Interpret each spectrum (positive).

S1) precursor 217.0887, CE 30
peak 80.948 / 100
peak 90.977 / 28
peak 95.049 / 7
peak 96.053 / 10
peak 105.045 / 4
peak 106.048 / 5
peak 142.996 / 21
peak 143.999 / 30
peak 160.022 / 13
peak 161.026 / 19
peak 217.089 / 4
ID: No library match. No confident formula. Small ions: 95.049 C6H7O+. The spectrum may be mixed. Elutes at 12.8 min.

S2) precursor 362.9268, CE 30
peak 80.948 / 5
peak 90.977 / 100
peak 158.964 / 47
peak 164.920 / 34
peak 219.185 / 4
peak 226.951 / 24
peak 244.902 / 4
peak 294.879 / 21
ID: Reads as inorganic or metal-containing ion. (p = 0.80). Elutes at 12.8 min.

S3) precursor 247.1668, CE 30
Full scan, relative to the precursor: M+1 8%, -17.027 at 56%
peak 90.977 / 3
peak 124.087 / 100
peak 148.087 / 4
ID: Best ion formula, uncertain: C12H19N6+. (p = 0.74). Elutes at 12.8 min.
Peak formulas, by exact mass: 124.087 = C6H10N3+

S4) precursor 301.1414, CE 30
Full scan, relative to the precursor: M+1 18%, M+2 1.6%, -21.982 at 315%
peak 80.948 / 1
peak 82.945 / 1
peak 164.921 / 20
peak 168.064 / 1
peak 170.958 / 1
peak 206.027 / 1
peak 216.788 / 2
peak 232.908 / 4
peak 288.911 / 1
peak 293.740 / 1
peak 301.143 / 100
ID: Ion formula C16H22NaO4+; adduct and structure open. This ion alone may not settle the call. Elutes at 12.9 min.

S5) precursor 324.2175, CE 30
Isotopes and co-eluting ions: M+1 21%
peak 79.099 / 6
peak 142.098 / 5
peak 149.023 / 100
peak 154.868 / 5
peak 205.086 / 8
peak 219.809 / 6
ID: Likely Dipentyl phthalate, CCCCCOC(=O)c1ccccc1C(=O)OCCCCC or a close isomer (C18H26O4, [M+NH4]+). This scan alone may not settle the call. (p = 0.78). Elutes at 12.8 min.
Peak formulas, by exact mass: 149.023 = C8H5O3+

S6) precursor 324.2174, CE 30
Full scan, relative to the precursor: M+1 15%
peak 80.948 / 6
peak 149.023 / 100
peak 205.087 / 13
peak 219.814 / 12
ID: Likely formula C18H26O4 ([M+NH4]+, ion C18H30NO4+). Class: Benzene and substituted derivatives. (p = 0.98). Elutes at 12.8 min.
Candidates for C18H26O4 [M+NH4]+, with the chance of each: 0.12 1-O-butyl 2-O-hexyl benzene-1,2-dicarboxylate, CCCCCCOC(=O)c1ccccc1C(=O)OCCCC | 0.88 something else
Peak formulas, by exact mass: 149.023 = C8H5O3+

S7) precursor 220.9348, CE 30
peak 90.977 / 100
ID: Reads as inorganic or metal-containing ion. (p = 0.65). Elutes at 12.8 min.

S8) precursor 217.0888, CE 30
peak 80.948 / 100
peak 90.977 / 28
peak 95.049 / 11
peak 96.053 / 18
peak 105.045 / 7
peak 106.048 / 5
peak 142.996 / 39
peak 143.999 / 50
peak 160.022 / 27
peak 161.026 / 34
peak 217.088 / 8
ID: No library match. No confident formula. Mass differences fit C4H8 to 161.026. Small ions: 95.049 C6H7O+. Elutes at 12.9 min.

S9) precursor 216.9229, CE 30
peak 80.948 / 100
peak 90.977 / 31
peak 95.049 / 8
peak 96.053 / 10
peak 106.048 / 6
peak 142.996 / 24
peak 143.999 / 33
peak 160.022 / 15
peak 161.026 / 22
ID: Likely salt cluster ion: C2O2ClF3Na3+. (p = 0.97). Elutes at 12.8 min.

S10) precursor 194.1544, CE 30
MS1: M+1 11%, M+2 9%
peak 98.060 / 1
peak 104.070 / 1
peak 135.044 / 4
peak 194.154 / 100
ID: Ion formula C12H20NO+; adduct and structure open. This scan alone may not settle the call. Elutes at 12.8 min.

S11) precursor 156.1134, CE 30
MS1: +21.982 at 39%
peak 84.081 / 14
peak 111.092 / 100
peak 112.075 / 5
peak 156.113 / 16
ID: Likely formula C7H13N3O ([M+H]+, ion C7H14N3O+). (p = 0.71). Elutes at 12.8 min.
Peak formulas, by exact mass: 84.081 = C5H10N+ loss of C2H4N2O | 111.092 = C6H11N2+ loss of CH3NO | 112.075 = C6H10NO+ loss of CH4N2 | 156.113 = precursor

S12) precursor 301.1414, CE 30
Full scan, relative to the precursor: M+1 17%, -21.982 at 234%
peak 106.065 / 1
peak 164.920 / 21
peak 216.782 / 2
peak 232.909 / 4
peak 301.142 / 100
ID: Ion formula C16H22NaO4+; adduct and structure open. This ion alone may not settle the call. Elutes at 12.8 min.

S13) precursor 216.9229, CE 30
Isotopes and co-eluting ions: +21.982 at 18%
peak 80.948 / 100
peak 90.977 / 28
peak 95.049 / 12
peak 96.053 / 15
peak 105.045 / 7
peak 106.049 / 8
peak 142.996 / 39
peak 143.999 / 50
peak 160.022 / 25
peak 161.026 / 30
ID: Likely salt cluster ion: C2O2ClF3Na3+. (p = 0.97). Elutes at 12.8 min.

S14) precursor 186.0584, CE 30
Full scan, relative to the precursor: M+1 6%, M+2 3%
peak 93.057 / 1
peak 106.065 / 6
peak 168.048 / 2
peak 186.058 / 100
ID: Best ion formula, uncertain: C8H12NO2S+. This spectrum alone may not be enough to confirm it. (p = 0.82). Elutes at 12.8 min.
Peak formulas, by exact mass: 93.057 = C6H7N+• | 106.065 = C7H8N+ loss of CH4O2S | 168.048 = C8H10NOS+ loss of H2O | 186.058 = precursor

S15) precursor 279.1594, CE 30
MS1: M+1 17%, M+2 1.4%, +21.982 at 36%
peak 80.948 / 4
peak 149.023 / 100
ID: [M+H]+ of C16H22O4; a weak lead is Dibutyl phthalate, CCCCOC(=O)c1ccccc1C(=O)OCCCC or something close to it. (p = 0.61). Elutes at 12.8 min.
Candidates for C16H22O4 [M+H]+, with the chance of each: 0.41 Dibutyl phthalate, CCCCOC(=O)c1ccccc1C(=O)OCCCC | 0.04 Octyl hydrogen phthalate, CCCCCCCCOC(=O)c1ccccc1C(=O)O | 0.03 Diisobutyl phthalate, CC(C)COC(=O)c1ccccc1C(=O)OCC(C)C | 0.52 something else
Peak formulas, by exact mass: 149.023 = C8H5O3+

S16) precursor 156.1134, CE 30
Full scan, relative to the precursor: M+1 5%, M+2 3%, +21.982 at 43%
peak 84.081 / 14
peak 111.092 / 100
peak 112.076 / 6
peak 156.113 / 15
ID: Likely formula C7H13N3O ([M+H]+, ion C7H14N3O+). (p = 0.71). Elutes at 12.9 min.
Peak formulas, by exact mass: 84.081 = C5H10N+ loss of C2H4N2O | 111.092 = C6H11N2+ loss of CH3NO | 112.076 = C6H10NO+ loss of CH4N2 | 156.113 = precursor

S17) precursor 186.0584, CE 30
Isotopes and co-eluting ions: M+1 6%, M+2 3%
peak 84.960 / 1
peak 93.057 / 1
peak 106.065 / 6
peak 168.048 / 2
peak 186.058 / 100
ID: Best ion formula, uncertain: C8H12NO2S+. This spectrum alone may not be enough to confirm it. (p = 0.83). Elutes at 12.9 min.
Peak formulas, by exact mass: 93.057 = C6H7N+• | 106.065 = C7H8N+ loss of CH4O2S | 168.048 = C8H10NOS+ loss of H2O | 186.058 = precursor

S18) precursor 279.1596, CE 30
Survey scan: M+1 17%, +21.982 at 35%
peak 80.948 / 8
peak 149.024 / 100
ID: [M+H]+ of C16H22O4; a weak lead is Dibutyl phthalate, CCCCOC(=O)c1ccccc1C(=O)OCCCC or something close to it. (p = 0.52). Elutes at 12.8 min.
Candidates for C16H22O4 [M+H]+, with the chance of each: 0.41 Dibutyl phthalate, CCCCOC(=O)c1ccccc1C(=O)OCCCC | 0.59 something else
Peak formulas, by exact mass: 149.024 = C8H5O3+

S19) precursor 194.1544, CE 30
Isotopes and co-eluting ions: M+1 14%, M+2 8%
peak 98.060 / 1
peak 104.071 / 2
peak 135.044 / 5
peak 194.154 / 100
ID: Ion formula C12H20NO+; adduct and structure open. This scan alone may not settle the call. Elutes at 12.8 min.

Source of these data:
Species: Arabidopsis thaliana
Instrument: Thermo Q Exactive HF hybrid Orbitrap
Sample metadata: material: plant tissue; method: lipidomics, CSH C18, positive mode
Dataset: Arabidopsis Nit1 knockout metabolomics
